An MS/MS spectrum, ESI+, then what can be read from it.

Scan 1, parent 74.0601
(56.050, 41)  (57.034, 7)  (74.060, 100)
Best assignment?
Losses from the precursor: NH3 to 57.034, H2O to 56.050. Likely formula C3H7NO ([M+H]+, ion C3H8NO+). This scan alone may not settle the call. Elutes at 14.2 min. CE 40.
Structure candidates for C3H7NO [M+H]+, most likely first: Aminoacetone, CC(=O)CN: 0.46; other: 0.54

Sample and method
Species: Canis lupus familiaris
Instrument: Thermo Q Exactive Orbitrap
Material: serum
Run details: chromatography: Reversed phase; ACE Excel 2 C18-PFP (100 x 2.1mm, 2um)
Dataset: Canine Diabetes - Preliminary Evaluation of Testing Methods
